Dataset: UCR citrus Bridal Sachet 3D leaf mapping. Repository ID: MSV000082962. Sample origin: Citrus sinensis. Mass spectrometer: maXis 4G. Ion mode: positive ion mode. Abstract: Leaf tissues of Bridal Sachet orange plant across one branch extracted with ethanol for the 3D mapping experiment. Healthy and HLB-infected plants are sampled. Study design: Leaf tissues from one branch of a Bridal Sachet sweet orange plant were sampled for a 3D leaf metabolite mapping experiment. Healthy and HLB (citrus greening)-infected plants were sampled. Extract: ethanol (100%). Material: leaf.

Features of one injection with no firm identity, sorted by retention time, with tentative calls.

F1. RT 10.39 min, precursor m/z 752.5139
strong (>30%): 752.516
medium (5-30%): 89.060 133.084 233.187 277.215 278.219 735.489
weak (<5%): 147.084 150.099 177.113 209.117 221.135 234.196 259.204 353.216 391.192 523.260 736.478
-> Ion C38H74NO13+, likely [M+NH4]+ of C38H70O13; structure open. This scan alone may not settle the call.
Candidates for C38H70O13 [M+NH4]+, with the chance of each: CC(C)(C)CC(C)(C)c1ccc(OCCOCCOCCOCCOCCOCCOCCOCCOCCOCCOCCOCCO)cc1: 0.25; CCCCCCCCc1ccc(OCCOCCOCCOCCOCCOCCOCCOCCOCCOCCOCCOCCO)cc1: 0.15; none of these: 0.60
Peak formulas, by exact mass: 752.516 = C38H74NO13+ (precursor); 736.478 = C37H70NO13+ loss of CH4; 735.489 = C38H71O13+ loss of NH3; 353.216 = C16H33O8+; 277.215 = C18H29O2+; 259.204 = C18H27O+; 233.187 = C16H25O+; 221.135 = C10H21O5+; 209.117 = C12H17O3+; 177.113 = C8H17O4+; 89.060 = C4H9O2+

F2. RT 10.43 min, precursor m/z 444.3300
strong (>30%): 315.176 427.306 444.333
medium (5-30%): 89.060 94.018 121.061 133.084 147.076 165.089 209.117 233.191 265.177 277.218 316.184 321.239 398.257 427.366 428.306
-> Likely CC(C)(C)CC(C)(C)c1ccc(OCCOCCOCCOCCOCCO)cc1 (C24H42O6, [M+NH4]+). Class: Benzene and substituted derivatives. This scan alone may not settle the call.
Candidates for C24H42O6 [M+NH4]+, with the chance of each: CC(C)(C)CC(C)(C)c1ccc(OCCOCCOCCOCCOCCO)cc1: 0.72; none of these: 0.28
Peak formulas, by exact mass: 444.333 = C24H46NO6+ (precursor); 427.306 = C24H43O6+ loss of NH3; 315.176 = C16H27O6+ (*c1ccc(OCCOCCOCCOCCOCCO)cc1); 233.191 = C16H25O+ (*CCOc1ccc(C(C)(C)CC(C)(C)C)cc1); 209.117 = C12H17O3+; 165.089 = C10H13O2+

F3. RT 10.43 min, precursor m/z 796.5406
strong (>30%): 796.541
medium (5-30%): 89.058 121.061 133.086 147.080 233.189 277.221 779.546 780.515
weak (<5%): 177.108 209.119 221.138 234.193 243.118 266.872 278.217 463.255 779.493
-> Tentative composition C40H78NO14+. This scan alone may not settle the call.
Candidates for C40H74O14 [M+NH4]+, with the chance of each: Triton X-100.13, CC(C)(C)CC(C)(C)c1ccc(OCCOCCOCCOCCOCCOCCOCCOCCOCCOCCOCCOCCOCCO)cc1: 0.11; CCCCCCCCc1ccc(OCCOCCOCCOCCOCCOCCOCCOCCOCCOCCOCCOCCOCCO)cc1: 0.08; none of these: 0.81
Peak formulas, by exact mass: 796.541 = C40H78NO14+ (precursor); 463.255 = C22H39O10+; 243.118 = C19H15+; 233.189 = C16H25O+; 221.138 = C10H21O5+; 147.080 = C10H11O+; 133.086 = C6H13O3+

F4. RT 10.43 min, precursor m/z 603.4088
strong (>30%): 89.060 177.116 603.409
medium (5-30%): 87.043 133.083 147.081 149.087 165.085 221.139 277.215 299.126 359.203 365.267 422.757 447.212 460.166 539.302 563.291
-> Tentative composition C32H59O10+.

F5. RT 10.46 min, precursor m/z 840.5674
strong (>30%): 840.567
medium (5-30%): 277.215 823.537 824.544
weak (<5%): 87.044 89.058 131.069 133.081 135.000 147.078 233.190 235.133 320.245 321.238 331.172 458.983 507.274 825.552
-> [M+NH4]+ of C42H78O15; best candidate, uncertain: CCCCCCCCc1ccc(OCCOCCOCCOCCOCCOCCOCCOCCOCCOCCOCCOCCOCCOCCO)cc1. This scan alone may not settle the call.
Candidates for C42H78O15 [M+NH4]+, with the chance of each: CCCCCCCCc1ccc(OCCOCCOCCOCCOCCOCCOCCOCCOCCOCCOCCOCCOCCOCCO)cc1: 0.62; none of these: 0.38
Peak formulas, by exact mass: 840.567 = C42H82NO15+ (precursor); 823.537 = C42H79O15+ loss of NH3; 507.274 = C24H43O11+; 331.172 = C16H27O7+; 320.245 = C16H34NO5+; 277.215 = C18H29O2+; 235.133 = C14H19O3+; 233.190 = C16H25O+; 131.069 = C6H11O3+; 89.058 = C4H9O2+; 87.044 = C4H7O2+

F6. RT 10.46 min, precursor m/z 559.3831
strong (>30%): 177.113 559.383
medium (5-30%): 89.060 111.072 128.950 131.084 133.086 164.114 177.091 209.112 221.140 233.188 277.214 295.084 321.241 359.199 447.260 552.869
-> Tentative composition C30H55O9+.

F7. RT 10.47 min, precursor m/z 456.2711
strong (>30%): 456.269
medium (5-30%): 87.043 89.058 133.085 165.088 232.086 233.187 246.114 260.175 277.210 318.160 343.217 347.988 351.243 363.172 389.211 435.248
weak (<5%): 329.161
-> Small ions: 89.058 C4H9O2+, 87.043 C4H7O2+. Commonly read as 89.058 (polyethylene glycol unit), though other structures fit. Formula: undetermined. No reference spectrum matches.

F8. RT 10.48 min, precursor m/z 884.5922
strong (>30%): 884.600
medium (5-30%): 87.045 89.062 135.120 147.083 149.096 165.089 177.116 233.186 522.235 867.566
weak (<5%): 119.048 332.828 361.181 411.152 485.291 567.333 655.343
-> Losses from the precursor: NH3 to 867.566. Small ions: 87.045 C4H7O2+. Formula: undetermined. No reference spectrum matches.
